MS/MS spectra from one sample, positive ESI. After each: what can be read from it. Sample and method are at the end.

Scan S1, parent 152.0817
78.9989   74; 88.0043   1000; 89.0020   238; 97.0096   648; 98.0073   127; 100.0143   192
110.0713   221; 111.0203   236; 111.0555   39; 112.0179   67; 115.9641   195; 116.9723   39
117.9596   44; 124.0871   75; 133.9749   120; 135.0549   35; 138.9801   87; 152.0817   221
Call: Tentative composition C7H10N3O+. Much of the strong signal is not assigned to this ion. Retention 407 s.

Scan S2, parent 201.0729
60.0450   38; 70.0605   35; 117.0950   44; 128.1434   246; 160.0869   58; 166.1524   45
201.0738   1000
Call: No formula scored well. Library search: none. Retention 408 s.

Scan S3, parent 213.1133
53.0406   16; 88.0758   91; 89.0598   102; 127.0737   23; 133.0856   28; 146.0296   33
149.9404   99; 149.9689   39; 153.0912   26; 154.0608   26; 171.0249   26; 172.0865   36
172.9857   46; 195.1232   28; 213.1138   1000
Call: Reads as inorganic or metal-containing ion. A better scan would help confirm this. (p = 0.78). Retention 408 s.

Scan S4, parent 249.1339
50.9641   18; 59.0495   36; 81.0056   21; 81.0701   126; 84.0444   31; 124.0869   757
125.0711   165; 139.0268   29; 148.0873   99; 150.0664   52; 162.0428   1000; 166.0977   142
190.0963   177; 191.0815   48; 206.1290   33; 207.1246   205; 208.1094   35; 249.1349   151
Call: Tentative composition C12H17N4O2+. Another ion of the same compound would help confirm this. (p = 0.90). Retention 409 s.
Peaks: 81.0701 C6H9+ | 124.0869 C6H10N3+ | 125.0711 C6H9N2O+ | 148.0873 C8H10N3+ | 150.0664 C7H8N3O+ (C5H9NO lost) | 162.0428 C8H6N2O2+• | 166.0977 C8H12N3O+ (C4H5NO lost) | 191.0815 C10H11N2O2+ (C2H6N2 lost) | 207.1246 C10H15N4O+ (C2H2O lost) | 249.1349 C12H17N4O2+ precursor

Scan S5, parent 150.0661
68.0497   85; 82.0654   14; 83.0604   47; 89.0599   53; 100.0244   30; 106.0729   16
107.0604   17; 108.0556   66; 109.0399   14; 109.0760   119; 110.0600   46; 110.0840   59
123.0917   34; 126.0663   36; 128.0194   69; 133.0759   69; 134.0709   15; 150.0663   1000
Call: Tentative composition C7H8N3O+. Retention 409 s.

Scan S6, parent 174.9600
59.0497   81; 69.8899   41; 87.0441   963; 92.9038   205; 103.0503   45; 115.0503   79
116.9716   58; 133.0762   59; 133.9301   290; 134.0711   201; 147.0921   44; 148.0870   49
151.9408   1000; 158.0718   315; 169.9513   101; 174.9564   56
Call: Reads as inorganic or metal-containing ion. (p = 0.80). Retention 409 s.

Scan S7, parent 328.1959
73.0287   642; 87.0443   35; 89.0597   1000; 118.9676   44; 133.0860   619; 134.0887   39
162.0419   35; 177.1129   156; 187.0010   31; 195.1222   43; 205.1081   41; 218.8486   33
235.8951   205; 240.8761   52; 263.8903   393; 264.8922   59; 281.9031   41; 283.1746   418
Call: Likely O=COCCOCCOCCOCCOCCOCCO (C13H26O8, [M+NH4]+). (p = 0.74). Retention 410 s.
Ranked candidates for C13H26O8 [M+NH4]+: O=COCCOCCOCCOCCOCCOCCO, p=0.74 | none of these, p=0.26
Peaks: 73.0287 C3H5O2+ | 89.0597 C4H9O2+ (*CCOCCO) | 133.0860 C6H13O3+ (*CCOCCOCCO) | 177.1129 C8H17O4+ (*CCOCCOCCOCCO) | 195.1222 C8H19O5+ | 283.1746 C12H27O7+ (CH3NO lost)

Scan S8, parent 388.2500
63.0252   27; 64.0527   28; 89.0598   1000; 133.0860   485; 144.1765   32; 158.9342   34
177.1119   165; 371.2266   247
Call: By mass alone: 133.0860 C6H13O3+, 89.0598 C4H9O2+. Often a marker: 133.0860 (polyethylene glycol unit), 89.0598 (polyethylene glycol unit); isomers are possible. Candidate ion formulas, none certain: C20H38NO4S+ (79% of fragment height). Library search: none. Retention 410 s.

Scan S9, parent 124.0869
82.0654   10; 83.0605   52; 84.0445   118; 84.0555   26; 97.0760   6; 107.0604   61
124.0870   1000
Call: Ion formula C6H10N3+; adduct and structure open. Likely class: Diazines. (p = 1.00). Retention 410 s.
Peaks: 82.0654 C5H8N+ (CH2N2 lost) | 83.0605 C4H7N2+ (C2H3N lost) | 84.0555 C3H6N3+ (C3H4 lost) | 97.0760 C5H9N2+ (HCN lost) | 107.0604 C6H7N2+ (NH3 lost) | 124.0870 C6H10N3+ precursor

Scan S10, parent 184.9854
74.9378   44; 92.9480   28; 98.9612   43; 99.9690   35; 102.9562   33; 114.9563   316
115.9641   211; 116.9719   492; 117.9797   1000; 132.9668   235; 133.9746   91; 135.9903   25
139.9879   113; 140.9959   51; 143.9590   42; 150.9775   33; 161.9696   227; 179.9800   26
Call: Reads as inorganic or metal-containing ion. (p = 0.80). Retention 411 s.

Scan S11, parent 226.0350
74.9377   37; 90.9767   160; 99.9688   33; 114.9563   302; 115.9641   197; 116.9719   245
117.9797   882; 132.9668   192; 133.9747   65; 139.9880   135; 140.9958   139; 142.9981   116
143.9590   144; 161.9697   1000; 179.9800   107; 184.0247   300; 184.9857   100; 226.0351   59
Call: Reads as inorganic or metal-containing ion. (p = 0.80). Retention 411 s.

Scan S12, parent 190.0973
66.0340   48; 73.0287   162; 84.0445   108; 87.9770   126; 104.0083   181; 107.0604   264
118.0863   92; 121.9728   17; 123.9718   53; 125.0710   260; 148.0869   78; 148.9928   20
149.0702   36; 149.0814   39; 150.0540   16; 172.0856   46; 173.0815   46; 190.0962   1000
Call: Tentative composition C10H12N3O+. (p = 0.66). Retention 412 s.
Ranked candidates for C10H11N3O [M+H]+: Cc1cc(C)n2c(=O)cc(C)nc2n1 (in silico), p=0.11 | none of these, p=0.89
Peaks: 66.0340 C4H4N+ | 84.0445 C4H6NO+ | 107.0604 C6H7N2+ (C4H5NO lost) | 125.0710 C6H9N2O+ (C4H3N lost) | 148.0869 C8H10N3+ (C2H2O lost) | 149.0702 C8H9N2O+ (C2H3N lost) | 190.0962 C10H12N3O+ precursor

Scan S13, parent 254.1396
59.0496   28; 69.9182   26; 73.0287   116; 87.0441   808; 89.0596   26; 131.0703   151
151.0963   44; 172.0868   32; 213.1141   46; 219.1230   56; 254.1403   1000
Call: By mass alone: 131.0703 C6H11O3+, 87.0441 C4H7O2+, 73.0287 C3H5O2+. No formula scored well. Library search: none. Retention 412 s.

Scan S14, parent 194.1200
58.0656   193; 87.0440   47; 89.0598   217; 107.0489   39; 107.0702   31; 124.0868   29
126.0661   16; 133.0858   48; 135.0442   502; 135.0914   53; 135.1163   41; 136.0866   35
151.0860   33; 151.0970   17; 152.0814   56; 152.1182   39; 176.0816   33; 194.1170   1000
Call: C11H16NO2+; most likely C11H15NO2 as [M+H]+. No structure assigned. (p = 0.88). Retention 412 s.
Peaks: 58.0656 C3H8N+ | 87.0440 C4H7O2+ | 107.0489 C7H7O+ (C4H9NO lost) | 135.0442 C8H7O2+ (C3H9N lost) | 135.1163 C10H15+ (CHNO2 lost) | 194.1170 C11H16NO2+ precursor

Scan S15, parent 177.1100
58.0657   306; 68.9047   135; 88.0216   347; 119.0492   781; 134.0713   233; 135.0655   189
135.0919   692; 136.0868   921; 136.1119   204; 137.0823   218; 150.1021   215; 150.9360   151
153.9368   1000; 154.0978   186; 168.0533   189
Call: By mass alone: 58.0657 C3H8N+. No formula scored well. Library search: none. Retention 413 s.

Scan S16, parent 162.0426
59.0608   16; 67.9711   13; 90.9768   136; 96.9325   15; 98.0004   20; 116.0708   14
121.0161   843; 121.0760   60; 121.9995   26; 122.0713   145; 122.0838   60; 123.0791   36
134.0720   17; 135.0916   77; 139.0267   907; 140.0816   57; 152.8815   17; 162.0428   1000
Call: Ion formula C6H9KN3+; adduct and structure open. Another ion of the same compound would help confirm this. Retention 415 s.

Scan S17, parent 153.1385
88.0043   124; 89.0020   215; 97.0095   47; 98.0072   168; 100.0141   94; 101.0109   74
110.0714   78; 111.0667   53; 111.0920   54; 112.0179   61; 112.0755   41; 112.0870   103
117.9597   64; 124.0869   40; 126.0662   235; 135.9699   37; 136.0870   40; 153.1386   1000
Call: Tentative composition C9H17N2+. A better scan would help confirm this. Retention 415 s.

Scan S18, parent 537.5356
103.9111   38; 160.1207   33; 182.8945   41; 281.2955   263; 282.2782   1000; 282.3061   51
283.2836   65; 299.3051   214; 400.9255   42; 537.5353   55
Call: Tentatively N-[2-(hexadecanoylamino)ethyl]hexadecanamide, CCCCCCCCCCCCCCCC(=O)NCCNC(=O)CCCCCCCCCCCCCCC or a related isomer (C34H68N2O2, [M+H]+). (p = 0.67). Retention 416 s.
Ranked candidates for C34H68N2O2 [M+H]+: N-[2-(hexadecanoylamino)ethyl]hexadecanamide, CCCCCCCCCCCCCCCC(=O)NCCNC(=O)CCCCCCCCCCCCCCC, p=0.67 | none of these, p=0.33
Peaks: 281.2955 C18H37N2+ | 282.2782 C18H36NO+ | 299.3051 C18H39N2O+ | 537.5353 C34H69N2O2+ precursor

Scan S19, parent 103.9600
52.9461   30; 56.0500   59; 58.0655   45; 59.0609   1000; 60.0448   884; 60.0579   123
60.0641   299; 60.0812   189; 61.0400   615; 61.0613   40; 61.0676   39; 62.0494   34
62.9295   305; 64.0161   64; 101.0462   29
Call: No formula scored well. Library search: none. Retention 417 s.

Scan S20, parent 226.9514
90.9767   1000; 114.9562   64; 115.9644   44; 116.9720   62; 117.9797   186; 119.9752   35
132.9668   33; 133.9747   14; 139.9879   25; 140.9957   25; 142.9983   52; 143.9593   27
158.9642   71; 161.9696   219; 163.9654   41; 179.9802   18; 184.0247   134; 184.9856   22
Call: Reads as inorganic or metal-containing ion. (p = 0.80). Retention 417 s.

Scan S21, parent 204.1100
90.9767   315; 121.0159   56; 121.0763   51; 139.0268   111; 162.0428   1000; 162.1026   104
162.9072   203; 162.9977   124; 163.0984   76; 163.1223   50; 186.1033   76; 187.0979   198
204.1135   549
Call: By mass alone: 162.1026 C9H12N3+, 121.0763 C7H9N2+. No formula scored well. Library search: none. Retention 418 s.

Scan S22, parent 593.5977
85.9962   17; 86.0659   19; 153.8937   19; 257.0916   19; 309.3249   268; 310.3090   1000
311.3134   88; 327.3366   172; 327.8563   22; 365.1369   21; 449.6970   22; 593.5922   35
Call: Ion formula C38H77N2O2+; adduct and structure open. Retention 419 s.

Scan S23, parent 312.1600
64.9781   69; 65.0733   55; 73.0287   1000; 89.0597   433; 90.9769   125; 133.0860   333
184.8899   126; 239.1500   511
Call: By mass alone: 133.0860 C6H13O3+, 89.0597 C4H9O2+, 73.0287 C3H5O2+. Often a marker: 133.0860 (polyethylene glycol unit), 89.0597 (polyethylene glycol unit); isomers are possible. No formula scored well. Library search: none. Retention 420 s.

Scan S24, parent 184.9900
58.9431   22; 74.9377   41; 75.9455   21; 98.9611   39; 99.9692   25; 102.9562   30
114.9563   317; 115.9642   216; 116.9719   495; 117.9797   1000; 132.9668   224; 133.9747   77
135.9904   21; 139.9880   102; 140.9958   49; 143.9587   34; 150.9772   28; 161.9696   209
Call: Reads as inorganic or metal-containing ion. (p = 0.80). Retention 421 s.

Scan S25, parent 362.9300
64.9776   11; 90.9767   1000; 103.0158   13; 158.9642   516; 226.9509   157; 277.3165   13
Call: Probably not a sample metabolite as such: salt cluster ion, C2H9O10SNa6+. (p = 0.97). Retention 422 s.

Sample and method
Source given for the study: environmental samples
Instrument: Q Exactive
Study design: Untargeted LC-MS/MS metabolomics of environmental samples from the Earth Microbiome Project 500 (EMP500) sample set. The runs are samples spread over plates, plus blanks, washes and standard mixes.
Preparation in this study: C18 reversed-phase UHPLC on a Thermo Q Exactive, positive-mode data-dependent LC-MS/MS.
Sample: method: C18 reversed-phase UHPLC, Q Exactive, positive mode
Title: EMP 500 Metabolomics
